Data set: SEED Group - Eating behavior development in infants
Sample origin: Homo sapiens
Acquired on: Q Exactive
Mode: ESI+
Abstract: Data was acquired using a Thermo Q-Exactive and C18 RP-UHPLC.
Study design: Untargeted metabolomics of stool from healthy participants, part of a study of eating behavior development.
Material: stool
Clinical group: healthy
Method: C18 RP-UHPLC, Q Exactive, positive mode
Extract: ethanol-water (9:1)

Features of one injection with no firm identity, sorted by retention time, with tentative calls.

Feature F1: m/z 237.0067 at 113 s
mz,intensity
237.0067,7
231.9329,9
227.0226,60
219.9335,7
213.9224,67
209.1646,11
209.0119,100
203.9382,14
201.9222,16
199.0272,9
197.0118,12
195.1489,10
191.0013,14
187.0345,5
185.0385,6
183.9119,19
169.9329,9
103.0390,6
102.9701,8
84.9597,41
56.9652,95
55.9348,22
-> Reads as calcium adduct ion (CaC9H9O5+). (p = 0.55)

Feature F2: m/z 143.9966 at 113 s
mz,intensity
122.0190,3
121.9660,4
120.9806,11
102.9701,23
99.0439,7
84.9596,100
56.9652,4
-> Likely inorganic or metal-containing ion. This scan alone may not settle the call. (p = 0.78)

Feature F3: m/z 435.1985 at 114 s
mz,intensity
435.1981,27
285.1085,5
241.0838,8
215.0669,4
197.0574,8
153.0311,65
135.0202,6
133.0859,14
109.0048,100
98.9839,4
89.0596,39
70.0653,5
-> Low-mass fragments fit 89.0596 C4H9O2+, 70.0653 C4H8N+. Often a marker: 89.0596 (polyethylene glycol unit); isomers are possible. No formula scored well. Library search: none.

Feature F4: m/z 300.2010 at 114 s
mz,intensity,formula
283.1745,37,C12H27O7+ loss of NH3
248.9393,12,
239.1483,3,
230.9288,5,
204.9331,5,
177.1118,13,
142.9628,6,
138.0545,4,
133.0857,53,
124.9521,9,
120.0442,5,
89.0596,100,C4H9O2+ from *CCOCCO
-> Likely Hexaethylene glycol, OCCOCCOCCOCCOCCOCCO (C12H26O7, [M+NH4]+). (p = 0.81).
Ranked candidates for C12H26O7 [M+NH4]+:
  Hexaethylene glycol, OCCOCCOCCOCCOCCOCCO: 0.81
  none of these: 0.19

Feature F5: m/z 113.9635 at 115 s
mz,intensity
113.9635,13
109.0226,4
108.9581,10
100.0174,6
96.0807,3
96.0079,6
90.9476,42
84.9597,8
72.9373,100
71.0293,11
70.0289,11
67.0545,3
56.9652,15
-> Reads as iron adduct ion (FeC2H4NO+). (p = 0.97)

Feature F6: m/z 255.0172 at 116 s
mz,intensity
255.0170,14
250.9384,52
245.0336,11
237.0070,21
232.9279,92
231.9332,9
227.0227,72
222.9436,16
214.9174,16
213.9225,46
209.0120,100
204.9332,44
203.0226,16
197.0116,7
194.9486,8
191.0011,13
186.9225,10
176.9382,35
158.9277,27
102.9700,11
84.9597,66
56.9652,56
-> Likely inorganic or metal-containing ion. (p = 0.65)

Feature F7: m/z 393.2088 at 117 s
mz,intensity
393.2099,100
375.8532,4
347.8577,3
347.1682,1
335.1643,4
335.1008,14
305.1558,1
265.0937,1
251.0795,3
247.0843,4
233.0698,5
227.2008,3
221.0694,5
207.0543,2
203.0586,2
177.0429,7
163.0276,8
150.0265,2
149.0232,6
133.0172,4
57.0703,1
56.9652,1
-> Reads as calcium adduct ion (CaC16H37N2O4S+). (p = 0.59)

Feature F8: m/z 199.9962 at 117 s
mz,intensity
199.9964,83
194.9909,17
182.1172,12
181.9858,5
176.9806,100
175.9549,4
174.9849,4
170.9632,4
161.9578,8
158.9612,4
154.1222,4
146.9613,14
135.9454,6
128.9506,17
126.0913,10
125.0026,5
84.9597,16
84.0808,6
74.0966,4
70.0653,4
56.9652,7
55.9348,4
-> Likely inorganic or metal-containing ion. (p = 0.80)

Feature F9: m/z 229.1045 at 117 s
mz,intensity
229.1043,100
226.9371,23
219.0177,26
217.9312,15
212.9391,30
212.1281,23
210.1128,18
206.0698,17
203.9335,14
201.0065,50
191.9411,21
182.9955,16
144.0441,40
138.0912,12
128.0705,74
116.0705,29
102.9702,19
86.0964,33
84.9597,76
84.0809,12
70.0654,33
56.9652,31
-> Low-mass fragments fit 138.0912 C8H12NO+, 86.0964 C5H12N+, 84.0809 C5H10N+, 70.0654 C4H8N+. Often a marker: 86.0964 (leucine or isoleucine immonium), 84.0809 (lysine or pipecolate immonium), 70.0654 (proline immonium); isomers are possible. No formula scored well. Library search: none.

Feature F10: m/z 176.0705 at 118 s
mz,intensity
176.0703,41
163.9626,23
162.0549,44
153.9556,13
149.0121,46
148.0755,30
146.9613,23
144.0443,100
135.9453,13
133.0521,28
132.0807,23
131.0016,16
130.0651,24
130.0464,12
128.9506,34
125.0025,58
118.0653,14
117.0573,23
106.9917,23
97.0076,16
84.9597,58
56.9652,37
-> Likely formula C10H9NO2 ([M+H]+, ion C10H10NO2+).

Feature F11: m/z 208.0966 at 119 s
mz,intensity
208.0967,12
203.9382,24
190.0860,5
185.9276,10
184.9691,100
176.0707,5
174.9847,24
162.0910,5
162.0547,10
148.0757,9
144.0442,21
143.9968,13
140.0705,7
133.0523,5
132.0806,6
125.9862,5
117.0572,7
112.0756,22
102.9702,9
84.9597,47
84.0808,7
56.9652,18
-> Best ion formula, uncertain: C11H14NO3+. Some main peaks are unassigned, so the spectrum may be mixed.

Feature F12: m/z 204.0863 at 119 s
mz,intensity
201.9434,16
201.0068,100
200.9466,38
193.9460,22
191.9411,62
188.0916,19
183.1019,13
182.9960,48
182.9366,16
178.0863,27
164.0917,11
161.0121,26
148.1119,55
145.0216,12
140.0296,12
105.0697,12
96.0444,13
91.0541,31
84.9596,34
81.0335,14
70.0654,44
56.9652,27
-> Composition C8H14NO5+; not identified further. This scan alone may not settle the call. Some main peaks are unassigned, so the spectrum may be mixed.

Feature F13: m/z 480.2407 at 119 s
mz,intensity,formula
480.2426,100,C19H39NNaO11+ precursor
435.2199,15,C18H36NaO10+ loss of CH3NO
412.1233,7,
391.1932,36,C16H32NaO9+ loss of C3H7NO2
312.3051,7,
307.6633,7,
282.9059,10,
237.1489,7,C14H21O3+
175.0713,31,
161.0495,7,
157.0605,8,
153.0309,41,
138.0547,9,C7H8NO2+
137.0598,13,C8H9O2+
133.0859,12,
109.0048,73,
90.9766,23,
89.0596,15,C4H9O2+
85.0394,9,
85.0284,16,C4H5O2+
72.0810,7,C4H10N+
70.0652,11,C4H8N+
-> Likely formula C19H39NO11 ([M+Na]+, ion C19H39NNaO11+). Class: Carboxylic acids and derivatives. This ion alone may not settle the call. (p = 0.73)

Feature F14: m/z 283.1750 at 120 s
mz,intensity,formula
247.2415,5,
239.1485,5,C10H23O6+ loss of C2H4O
177.1119,6,C8H17O4+ from *CCOCCOCCOCCO
149.1322,4,
147.1014,13,C7H15O3+ loss of C5H12O4
135.1167,5,C10H15+ loss of C2H12O7
133.0858,39,
121.1011,5,C9H13+ loss of C3H14O7
109.1012,4,
103.0752,25,C5H11O2+ loss of C7H16O5
103.0389,15,C4H7O3+ loss of C8H20O4
97.1012,5,C7H13+ loss of C5H14O7
95.0855,6,C7H11+ loss of C5H16O7
89.0596,100,C4H9O2+ from *CCOCCO
87.0441,5,C4H7O2+ loss of C8H20O5
85.1012,5,C6H13+ loss of C6H14O7
83.0856,7,C6H11+
81.0700,7,C6H9+
71.0858,8,C5H11+
69.0701,9,C5H9+
59.0495,17,C3H7O+
57.0703,9,C4H9+
-> Likely Hexaethylene glycol, OCCOCCOCCOCCOCCOCCO (C12H26O7, [M+H]+). (p = 0.78).
Ranked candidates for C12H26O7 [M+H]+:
  Hexaethylene glycol, OCCOCCOCCOCCOCCOCCO: 0.78
  COCOCCOCCOCCOCCOCCO (in silico): 0.03
  none of these: 0.19

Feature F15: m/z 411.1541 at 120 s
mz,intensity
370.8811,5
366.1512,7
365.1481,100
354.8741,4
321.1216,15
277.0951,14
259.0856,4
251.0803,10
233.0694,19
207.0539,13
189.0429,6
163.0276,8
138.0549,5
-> Mass differences fit CH2O2 to 365.1481. Low-mass fragments fit 138.0549 C7H8NO2+. Formula candidates: C14H27N4O8S+ (score 0.21, explains 74%). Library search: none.
